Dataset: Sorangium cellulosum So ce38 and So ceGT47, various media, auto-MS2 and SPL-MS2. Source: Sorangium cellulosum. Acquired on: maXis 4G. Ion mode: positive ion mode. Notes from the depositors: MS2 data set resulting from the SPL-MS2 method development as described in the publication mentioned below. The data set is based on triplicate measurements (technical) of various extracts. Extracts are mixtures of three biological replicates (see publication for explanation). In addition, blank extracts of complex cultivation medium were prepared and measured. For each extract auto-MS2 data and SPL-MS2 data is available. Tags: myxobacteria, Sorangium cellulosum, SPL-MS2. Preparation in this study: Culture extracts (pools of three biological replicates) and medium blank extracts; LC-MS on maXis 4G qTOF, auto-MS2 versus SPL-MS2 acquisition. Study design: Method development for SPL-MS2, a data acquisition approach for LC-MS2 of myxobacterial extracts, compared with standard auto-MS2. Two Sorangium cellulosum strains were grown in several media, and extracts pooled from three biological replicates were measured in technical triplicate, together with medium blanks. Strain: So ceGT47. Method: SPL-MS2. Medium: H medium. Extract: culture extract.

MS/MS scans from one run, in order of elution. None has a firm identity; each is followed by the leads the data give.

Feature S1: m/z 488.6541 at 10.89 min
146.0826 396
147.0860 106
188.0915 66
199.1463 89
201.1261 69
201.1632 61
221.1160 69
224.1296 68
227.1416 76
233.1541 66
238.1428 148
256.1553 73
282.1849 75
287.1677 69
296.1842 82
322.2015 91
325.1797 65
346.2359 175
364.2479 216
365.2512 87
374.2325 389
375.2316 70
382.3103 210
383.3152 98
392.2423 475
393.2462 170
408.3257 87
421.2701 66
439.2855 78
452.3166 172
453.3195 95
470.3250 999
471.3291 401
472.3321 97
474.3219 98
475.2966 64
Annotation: No formula scored well. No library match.

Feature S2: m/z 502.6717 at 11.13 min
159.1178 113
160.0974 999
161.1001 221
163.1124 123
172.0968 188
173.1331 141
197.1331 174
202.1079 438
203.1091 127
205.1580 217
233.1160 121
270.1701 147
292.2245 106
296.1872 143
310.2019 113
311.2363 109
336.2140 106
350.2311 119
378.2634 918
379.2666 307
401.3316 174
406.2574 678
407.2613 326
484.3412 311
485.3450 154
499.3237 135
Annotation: Fragments with one fitting formula: 173.1331 C13H17+, 163.1124 C11H15O+, 160.0974 C7H14NO3+, 159.1178 C12H15+. No formula scored well. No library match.

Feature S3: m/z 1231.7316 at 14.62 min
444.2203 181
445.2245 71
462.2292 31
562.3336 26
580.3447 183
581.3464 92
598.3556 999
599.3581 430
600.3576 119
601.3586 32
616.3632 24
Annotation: Ion formula probably C70H107N2O12S2+. This ion alone may not settle the call. Much of the strong signal is not assigned to this ion.

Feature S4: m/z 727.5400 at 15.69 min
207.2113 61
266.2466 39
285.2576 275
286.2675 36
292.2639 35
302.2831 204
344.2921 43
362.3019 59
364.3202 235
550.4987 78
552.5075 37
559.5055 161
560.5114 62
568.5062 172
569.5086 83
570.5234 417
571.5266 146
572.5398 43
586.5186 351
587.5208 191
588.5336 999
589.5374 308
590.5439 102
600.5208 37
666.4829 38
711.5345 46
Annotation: Likely formula C40H75N2O7P ([M+H]+, ion C40H76N2O7P+).

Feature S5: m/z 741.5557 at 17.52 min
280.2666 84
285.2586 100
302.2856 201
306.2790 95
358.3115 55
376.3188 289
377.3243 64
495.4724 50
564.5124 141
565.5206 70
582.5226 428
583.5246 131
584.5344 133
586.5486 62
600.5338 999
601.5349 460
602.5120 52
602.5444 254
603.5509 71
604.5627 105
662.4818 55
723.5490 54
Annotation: Ion formula probably C41H78N2O7P+.
